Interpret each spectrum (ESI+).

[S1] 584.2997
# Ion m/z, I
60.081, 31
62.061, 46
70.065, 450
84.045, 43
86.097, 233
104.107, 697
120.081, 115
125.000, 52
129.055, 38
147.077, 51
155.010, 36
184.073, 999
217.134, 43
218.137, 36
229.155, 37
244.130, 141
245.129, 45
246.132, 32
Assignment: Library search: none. Formula: undetermined. By mass alone: 120.081 C8H10N+, 104.107 C5H14NO+, 86.097 C5H12N+, 70.065 C4H8N+. Eluted at 392 s.

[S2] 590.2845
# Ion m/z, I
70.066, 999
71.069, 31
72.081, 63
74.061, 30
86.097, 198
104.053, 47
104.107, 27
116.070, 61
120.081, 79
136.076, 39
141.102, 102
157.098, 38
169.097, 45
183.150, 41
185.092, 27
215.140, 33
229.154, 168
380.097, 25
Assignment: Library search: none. Formula: undetermined. By mass alone: 141.102 C7H13N2O+, 120.081 C8H10N+, 116.070 C5H10NO2+, 86.097 C5H12N+, 72.081 C4H10N+, 70.066 C4H8N+. Eluted at 396 s.

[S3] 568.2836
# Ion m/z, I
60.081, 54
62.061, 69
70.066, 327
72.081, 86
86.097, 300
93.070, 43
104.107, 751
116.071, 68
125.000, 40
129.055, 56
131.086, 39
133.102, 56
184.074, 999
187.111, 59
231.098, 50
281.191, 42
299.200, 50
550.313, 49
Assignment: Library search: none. Formula: undetermined. By mass alone: 133.102 C10H13+, 129.055 C6H9O3+, 116.071 C5H10NO2+, 104.107 C5H14NO+, 86.097 C5H12N+, 72.081 C4H10N+, 70.066 C4H8N+, 62.061 C2H8NO+, 60.081 C3H10N+. Eluted at 415 s.

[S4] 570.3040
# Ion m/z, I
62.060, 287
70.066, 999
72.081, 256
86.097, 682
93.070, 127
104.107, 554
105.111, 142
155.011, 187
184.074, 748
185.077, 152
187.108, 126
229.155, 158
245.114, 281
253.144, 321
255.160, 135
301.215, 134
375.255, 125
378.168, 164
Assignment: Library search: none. Formula: undetermined. By mass alone: 104.107 C5H14NO+, 93.070 C7H9+, 86.097 C5H12N+, 72.081 C4H10N+, 70.066 C4H8N+, 62.060 C2H8NO+. Eluted at 437 s.

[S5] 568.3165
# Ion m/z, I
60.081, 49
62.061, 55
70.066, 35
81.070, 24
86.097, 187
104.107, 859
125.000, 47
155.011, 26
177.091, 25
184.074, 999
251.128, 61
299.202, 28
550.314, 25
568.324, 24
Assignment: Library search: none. Formula: undetermined. By mass alone: 104.107 C5H14NO+, 86.097 C5H12N+, 62.061 C2H8NO+. Eluted at 439 s.

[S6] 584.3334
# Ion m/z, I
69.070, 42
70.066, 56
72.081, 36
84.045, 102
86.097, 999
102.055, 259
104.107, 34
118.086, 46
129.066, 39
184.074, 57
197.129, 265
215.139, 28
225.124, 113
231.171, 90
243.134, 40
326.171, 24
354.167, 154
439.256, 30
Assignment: Ion C27H46N5O9+, likely [M+H]+ of C27H45N5O9; structure open. Estimated probability 0.85. Eluted at 449 s.
Peak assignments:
- 354.167 C16H24N3O6+
- 243.134 C11H19N2O4+
- 231.171 C11H23N2O3+
- 225.124 C11H17N2O3+
- 197.129 C10H17N2O2+
- 118.086 C5H12NO2+
- 102.055 C4H8NO2+
- 86.097 C5H12N+
- 84.045 C4H6NO+
- 70.066 C4H8N+
- 69.070 C5H9+
Candidates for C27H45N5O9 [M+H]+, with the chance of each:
- CCC(C)C(NC(=O)C1CCC(=O)N1)C(=O)NC(CCC(=O)O)C(=O)NC(C(=O)NC(C(=O)O)C(C)C)C(C)CC (in silico) 0.15
- something else 0.85

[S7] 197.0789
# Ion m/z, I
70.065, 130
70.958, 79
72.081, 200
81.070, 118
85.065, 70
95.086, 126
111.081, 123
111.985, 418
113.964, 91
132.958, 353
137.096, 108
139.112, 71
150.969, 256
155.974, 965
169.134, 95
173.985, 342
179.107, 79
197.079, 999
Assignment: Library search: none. Formula: undetermined. By mass alone: 111.081 C7H11O+, 95.086 C7H11+, 85.065 C5H9O+, 81.070 C6H9+. Eluted at 450 s.

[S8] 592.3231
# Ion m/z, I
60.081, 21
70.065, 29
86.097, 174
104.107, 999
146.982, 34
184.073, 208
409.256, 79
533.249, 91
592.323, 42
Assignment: A weak lead: LPC 18:1;O3, C26H52NO10P, [M+Na]+. Estimated probability 0.55. Eluted at 457 s.
Peak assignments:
- 592.323 C26H52NNaO10P+ (precursor)
- 533.249 C23H43NaO10P+ (C3H9N lost)
- 409.256 C21H38NaO6+
- 104.107 C5H14NO+
- 86.097 C5H12N+

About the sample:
Organism or sample type: Bacteroides thetaiotaomicron
Mass spectrometer: Q Exactive
Time: 0 h
Treatment: Beef extract
Method: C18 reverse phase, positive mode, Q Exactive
Medium: PSB
Strain: VPI-5482
Extract: C18 SPE, methanol-water (1:1)
Title: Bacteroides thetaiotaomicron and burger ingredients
Tags: anaerobic bacteria, human gut microbiome, food ingredients, burger
